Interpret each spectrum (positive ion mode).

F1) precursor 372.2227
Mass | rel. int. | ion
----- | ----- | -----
59.0499 | 13 | C3H7O+
89.0603 | 30 | C4H9O2+ from *CCOCCO
117.0549 | 100 | C5H9O3+
133.0860 | 25 | C6H13O3+ from *CCOCCOCCO
161.0809 | 11 | C7H13O4+
177.1122 | 8 | C8H17O4+ from *CCOCCOCCOCCO
355.1961 | 30 | C15H31O9+ (loss of NH3)
372.2192 | 7 | 
Assignment: [M+NH4]+ of C15H30O9, probably COC(=O)COCCOCCOCCOCCOCCOCCO. Class: Carboxylic acids and derivatives. Observed at 3.7 min.
Structure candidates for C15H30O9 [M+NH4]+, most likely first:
COC(=O)COCCOCCOCCOCCOCCOCCO 0.73
O=C(O)CCOCCOCCOCCOCCOCCOCCO 0.05
something else 0.22

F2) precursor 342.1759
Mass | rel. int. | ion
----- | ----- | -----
59.0499 | 13 | C3H7O+
83.0498 | 5 | C5H7O+
84.0814 | 7 | 
103.0394 | 26 | C4H7O3+
103.0757 | 6 | C5H11O2+
117.0549 | 100 | C5H9O3+
126.0915 | 5 | 
161.0810 | 7 | C7H13O4+
182.1288 | 5 | 
217.9094 | 4 | 
217.9230 | 8 | 
251.1027 | 5 | 
264.1359 | 4 | 
265.1164 | 4 | 
267.1441 | 7 | C11H23O7+ (loss of C2H5NO2)
278.1021 | 5 | 
282.1457 | 15 | 
300.1552 | 10 | 
310.0920 | 4 | 
310.1266 | 4 | 
324.1082 | 11 | 
324.1581 | 16 | 
325.1497 | 8 | C13H25O9+ (loss of NH3)
Assignment: [M+NH4]+ of C13H24O9; best candidate, uncertain: COC(=O)COCCOCCOCCOCCOCC(=O)O. This scan alone may not settle the call. Observed at 3.7 min.
Structure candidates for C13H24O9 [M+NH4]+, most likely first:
COC(=O)COCCOCCOCCOCCOCC(=O)O 0.54
something else 0.46

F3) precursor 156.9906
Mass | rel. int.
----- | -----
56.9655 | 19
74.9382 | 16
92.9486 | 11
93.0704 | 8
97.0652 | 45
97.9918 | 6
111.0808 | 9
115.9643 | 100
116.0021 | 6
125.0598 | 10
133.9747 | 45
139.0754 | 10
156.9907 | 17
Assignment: Reads as inorganic or metal-containing ion. Observed at 3.8 min.

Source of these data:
Source given for the study: environmental samples
Study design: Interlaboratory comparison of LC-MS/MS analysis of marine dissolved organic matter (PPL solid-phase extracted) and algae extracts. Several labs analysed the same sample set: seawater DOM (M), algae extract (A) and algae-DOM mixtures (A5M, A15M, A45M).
Sample metadata: material: algae extract 5% in marine DOM; method: laboratory 8; extract: PPL solid-phase extraction
Title: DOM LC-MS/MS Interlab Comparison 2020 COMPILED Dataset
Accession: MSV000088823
